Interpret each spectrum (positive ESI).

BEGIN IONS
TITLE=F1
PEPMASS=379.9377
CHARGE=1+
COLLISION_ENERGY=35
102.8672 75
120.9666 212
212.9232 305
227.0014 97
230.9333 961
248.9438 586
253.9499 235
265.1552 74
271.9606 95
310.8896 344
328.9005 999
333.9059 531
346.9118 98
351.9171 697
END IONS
Reads as inorganic or metal-containing ion. It comes off at 15.1 min.

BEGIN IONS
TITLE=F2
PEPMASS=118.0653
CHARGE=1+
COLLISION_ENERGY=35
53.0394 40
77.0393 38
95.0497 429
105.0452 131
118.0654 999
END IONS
Ion formula probably C8H8N+. It comes off at 15.1 min.

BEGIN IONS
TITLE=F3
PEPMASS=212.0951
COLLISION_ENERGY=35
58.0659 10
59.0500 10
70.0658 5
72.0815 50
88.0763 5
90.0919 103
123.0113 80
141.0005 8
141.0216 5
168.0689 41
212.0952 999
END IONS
Composition C7H18NO4S+; not identified further. Likely class: Organic sulfonic acids and derivatives. It comes off at 15.1 min.
Peak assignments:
  212.0952 = precursor
  168.0689 = C5H14NO3S+ (C2H4O lost)
  141.0216 = C3H9O4S+ (C4H9N lost)
  123.0113 = C3H7O3S+ (C4H11NO lost)
  90.0919 = C4H12NO+ (C3H6O3S lost)
  88.0763 = C4H10NO+ (C3H8O3S lost)
  72.0815 = C4H10N+ (C3H8O4S lost)
  70.0658 = C4H8N+ (C3H10O4S lost)
  59.0500 = C3H7O+ (C4H11NO3S lost)
  58.0659 = C3H8N+ (C4H10O4S lost)
Possible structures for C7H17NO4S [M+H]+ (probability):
  C[N+](C)(CCO)CCCS(=O)(=O)[O-] (0.30)
  none of these (0.70)

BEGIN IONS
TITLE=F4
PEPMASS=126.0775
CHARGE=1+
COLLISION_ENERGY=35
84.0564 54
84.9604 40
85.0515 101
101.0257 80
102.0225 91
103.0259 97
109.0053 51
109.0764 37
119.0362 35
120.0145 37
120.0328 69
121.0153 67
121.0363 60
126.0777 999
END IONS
Composition C4H8N5+; not identified further. It comes off at 15.2 min.

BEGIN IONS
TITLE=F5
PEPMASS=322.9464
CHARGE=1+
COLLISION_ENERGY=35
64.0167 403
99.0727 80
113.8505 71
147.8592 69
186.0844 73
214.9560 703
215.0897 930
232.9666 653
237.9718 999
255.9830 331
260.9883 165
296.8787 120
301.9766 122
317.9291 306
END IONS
Reads as inorganic or metal-containing ion. It comes off at 15.2 min.

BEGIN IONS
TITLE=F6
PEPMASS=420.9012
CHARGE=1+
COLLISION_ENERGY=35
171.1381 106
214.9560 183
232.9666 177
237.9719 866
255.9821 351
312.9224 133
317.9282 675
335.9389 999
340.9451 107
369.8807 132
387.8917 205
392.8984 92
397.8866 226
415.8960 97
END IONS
Reads as inorganic or metal-containing ion. It comes off at 15.2 min.

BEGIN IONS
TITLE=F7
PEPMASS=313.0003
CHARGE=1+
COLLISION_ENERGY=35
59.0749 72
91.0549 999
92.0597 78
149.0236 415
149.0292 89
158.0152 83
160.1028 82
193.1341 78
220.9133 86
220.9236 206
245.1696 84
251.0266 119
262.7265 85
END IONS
Fragments with one fitting formula: 91.0549 C7H7+. Ranked ion formulas (unconfirmed): C12H9O8S+ (score 0.12, explains 33%). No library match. It comes off at 15.2 min.

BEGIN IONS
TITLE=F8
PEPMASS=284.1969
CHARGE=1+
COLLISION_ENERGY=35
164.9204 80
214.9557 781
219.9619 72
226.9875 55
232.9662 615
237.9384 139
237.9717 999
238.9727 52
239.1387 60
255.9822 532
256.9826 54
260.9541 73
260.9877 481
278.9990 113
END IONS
Reads as inorganic or metal-containing ion. The spectrum may be mixed. It comes off at 15.2 min.

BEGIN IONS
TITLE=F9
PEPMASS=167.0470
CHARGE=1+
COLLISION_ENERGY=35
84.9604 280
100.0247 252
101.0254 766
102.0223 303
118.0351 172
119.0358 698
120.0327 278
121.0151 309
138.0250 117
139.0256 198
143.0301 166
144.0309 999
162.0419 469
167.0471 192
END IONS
No confident formula. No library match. The spectrum may be mixed. It comes off at 15.2 min.

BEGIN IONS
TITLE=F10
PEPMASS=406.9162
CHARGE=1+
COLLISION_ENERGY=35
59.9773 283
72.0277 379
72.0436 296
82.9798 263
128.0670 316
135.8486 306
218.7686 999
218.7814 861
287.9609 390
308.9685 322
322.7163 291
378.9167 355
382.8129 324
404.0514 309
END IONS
Reads as inorganic or metal-containing ion. It comes off at 15.2 min.

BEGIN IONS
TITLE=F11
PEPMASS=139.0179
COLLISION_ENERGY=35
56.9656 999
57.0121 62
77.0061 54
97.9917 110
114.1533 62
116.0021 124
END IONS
Likely calcium adduct ion: CaC4H7N2O+. This scan alone may not settle the call. It comes off at 15.2 min.

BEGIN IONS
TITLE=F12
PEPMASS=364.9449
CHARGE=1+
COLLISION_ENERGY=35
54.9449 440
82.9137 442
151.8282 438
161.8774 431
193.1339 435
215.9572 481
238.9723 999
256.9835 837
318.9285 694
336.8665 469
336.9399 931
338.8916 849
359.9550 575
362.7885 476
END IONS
Reads as inorganic or metal-containing ion. It comes off at 15.3 min.

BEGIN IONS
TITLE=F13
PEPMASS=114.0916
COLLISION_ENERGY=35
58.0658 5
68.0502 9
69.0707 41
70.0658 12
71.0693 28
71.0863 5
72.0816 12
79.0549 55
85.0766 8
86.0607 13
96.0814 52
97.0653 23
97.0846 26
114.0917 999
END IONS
C6H12NO+; most likely C6H11NO as [M+H]+. No structure assigned. It comes off at 15.3 min.
Peak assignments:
  114.0917 = precursor
  97.0653 = C6H9O+ (NH3 lost)
  96.0814 = C6H10N+ (H2O lost)
  86.0607 = C4H8NO+ (C2H4 lost)
  79.0549 = C6H7+ (H2O + NH3 lost)
  72.0816 = C4H10N+ (C2H2O lost)
  71.0863 = C5H11+ (HNCO lost)
  70.0658 = C4H8N+ (C2H4O lost)
  69.0707 = C5H9+ (CH3NO lost)
  68.0502 = C4H6N+ (C2H6O lost)
  58.0658 = C3H8N+ (C3H4O lost)
Possible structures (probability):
  Caprolactam, OC1=NCCCCC1 as [M+H]+ (0.11)
  3-iminohexan-2-one, CCCC(=N)C(C)=O as [M+H]+ (0.11)
  Aminocaproic acid, NCCCCCC(=O)O as [M+H-H2O]+ (0.09)
  Leucine, CC(C)CC(N)C(=O)O as [M+H-H2O]+ (0.03)
  none of these (0.66)

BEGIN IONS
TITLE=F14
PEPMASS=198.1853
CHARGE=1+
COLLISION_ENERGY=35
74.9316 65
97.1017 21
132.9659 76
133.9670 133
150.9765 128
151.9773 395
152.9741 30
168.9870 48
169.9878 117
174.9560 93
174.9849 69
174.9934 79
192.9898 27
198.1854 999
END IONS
Reads as inorganic or metal-containing ion. The spectrum may be mixed. It comes off at 15.3 min.

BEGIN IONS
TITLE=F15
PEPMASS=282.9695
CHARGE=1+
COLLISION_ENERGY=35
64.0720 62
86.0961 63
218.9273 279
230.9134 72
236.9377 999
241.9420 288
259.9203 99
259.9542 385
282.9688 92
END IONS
Reads as inorganic or metal-containing ion. It comes off at 15.3 min.

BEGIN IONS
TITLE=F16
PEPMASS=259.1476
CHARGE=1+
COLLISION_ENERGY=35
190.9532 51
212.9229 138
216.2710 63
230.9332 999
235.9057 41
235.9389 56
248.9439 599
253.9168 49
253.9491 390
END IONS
Reads as inorganic or metal-containing ion. It comes off at 15.4 min.

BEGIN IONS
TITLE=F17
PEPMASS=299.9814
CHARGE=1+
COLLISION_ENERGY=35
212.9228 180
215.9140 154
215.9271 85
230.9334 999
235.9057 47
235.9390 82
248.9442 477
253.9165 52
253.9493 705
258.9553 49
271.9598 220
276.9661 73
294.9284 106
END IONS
Reads as inorganic or metal-containing ion. It comes off at 15.4 min.

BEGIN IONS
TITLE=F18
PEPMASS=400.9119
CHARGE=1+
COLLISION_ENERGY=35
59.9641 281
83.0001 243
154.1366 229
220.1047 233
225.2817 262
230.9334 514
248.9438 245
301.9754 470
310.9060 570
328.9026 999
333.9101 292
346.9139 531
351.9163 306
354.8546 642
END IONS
Reads as inorganic or metal-containing ion. It comes off at 15.4 min.

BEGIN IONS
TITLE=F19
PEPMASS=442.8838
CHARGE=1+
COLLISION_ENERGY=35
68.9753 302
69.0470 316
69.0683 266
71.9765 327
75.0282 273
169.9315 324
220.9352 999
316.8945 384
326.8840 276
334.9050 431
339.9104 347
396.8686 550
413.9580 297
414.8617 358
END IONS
Reads as inorganic or metal-containing ion. It comes off at 15.4 min.

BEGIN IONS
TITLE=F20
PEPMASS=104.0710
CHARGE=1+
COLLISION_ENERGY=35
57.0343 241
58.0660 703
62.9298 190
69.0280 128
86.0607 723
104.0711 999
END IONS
C4H10NO2+; most likely C4H9NO2 as [M+H]+. No structure assigned. It comes off at 15.4 min.
Peak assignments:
  104.0711 = precursor
  86.0607 = C4H8NO+ (H2O lost)
  58.0660 = C3H8N+ (CH2O2 lost)
  57.0343 = C3H5O+ (CH5NO lost)
Possible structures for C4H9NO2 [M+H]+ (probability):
  3-aminoisobutanoic acid, CC(CN)C(=O)O (0.34)
  none of these (0.66)

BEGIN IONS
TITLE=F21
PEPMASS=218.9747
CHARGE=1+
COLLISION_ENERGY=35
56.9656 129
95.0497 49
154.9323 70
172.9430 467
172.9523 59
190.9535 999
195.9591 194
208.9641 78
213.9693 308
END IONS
Reads as inorganic or metal-containing ion. It comes off at 15.4 min.

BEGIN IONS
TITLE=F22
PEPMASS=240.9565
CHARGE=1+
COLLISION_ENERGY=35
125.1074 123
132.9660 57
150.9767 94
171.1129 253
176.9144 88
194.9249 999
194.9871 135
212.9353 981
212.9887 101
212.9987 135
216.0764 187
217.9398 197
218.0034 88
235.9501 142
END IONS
Reads as inorganic or metal-containing ion. It comes off at 15.4 min.

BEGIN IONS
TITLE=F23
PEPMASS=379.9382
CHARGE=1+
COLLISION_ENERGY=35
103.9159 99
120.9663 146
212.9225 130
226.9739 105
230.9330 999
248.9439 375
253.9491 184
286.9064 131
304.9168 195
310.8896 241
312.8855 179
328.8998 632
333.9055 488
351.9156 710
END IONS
Reads as inorganic or metal-containing ion. It comes off at 15.5 min.

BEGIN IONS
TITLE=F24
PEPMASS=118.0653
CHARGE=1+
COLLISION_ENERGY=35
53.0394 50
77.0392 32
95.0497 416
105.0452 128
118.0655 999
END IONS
Ion formula probably C8H8N+. It comes off at 15.5 min.

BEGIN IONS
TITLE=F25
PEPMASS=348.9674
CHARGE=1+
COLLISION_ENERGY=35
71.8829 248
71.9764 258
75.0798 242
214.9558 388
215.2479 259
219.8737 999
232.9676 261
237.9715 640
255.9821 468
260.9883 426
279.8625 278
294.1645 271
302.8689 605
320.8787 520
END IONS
Reads as inorganic or metal-containing ion. It comes off at 15.5 min.

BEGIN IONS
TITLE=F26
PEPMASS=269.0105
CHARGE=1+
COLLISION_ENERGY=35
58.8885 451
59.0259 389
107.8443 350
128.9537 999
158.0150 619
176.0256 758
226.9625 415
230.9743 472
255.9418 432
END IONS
Reads as inorganic or metal-containing ion. It comes off at 15.5 min.

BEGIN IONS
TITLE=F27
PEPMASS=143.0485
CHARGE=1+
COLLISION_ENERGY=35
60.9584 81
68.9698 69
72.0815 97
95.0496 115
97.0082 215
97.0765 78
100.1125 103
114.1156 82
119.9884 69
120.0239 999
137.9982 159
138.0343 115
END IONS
Fragments with one fitting formula: 95.0496 C6H7O+. No confident formula. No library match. The spectrum may be mixed. It comes off at 15.5 min.

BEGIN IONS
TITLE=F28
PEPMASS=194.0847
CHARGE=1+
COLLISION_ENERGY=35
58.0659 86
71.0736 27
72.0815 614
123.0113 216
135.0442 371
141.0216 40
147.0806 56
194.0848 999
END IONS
Ion formula probably C7H16NO3S+. It comes off at 15.6 min.
Peak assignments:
  194.0848 = precursor
  123.0113 = C3H7O3S+ (C4H9N lost)
  72.0815 = C4H10N+ (C3H6O3S lost)
  58.0659 = C3H8N+ (C4H8O3S lost)

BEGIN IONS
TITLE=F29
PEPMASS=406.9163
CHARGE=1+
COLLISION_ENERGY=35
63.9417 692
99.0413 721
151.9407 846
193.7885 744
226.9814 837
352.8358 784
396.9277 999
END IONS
Reads as inorganic or metal-containing ion. It comes off at 15.6 min.

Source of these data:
Acquired on: Q Exactive
This injection: run type: pooled QC; method: HILIC positive mode DDA; material: Marine particulate matter; chromatography: HILIC; SeQuant ZIC- pHILIC (150 x 2.1mm,5um)
Title: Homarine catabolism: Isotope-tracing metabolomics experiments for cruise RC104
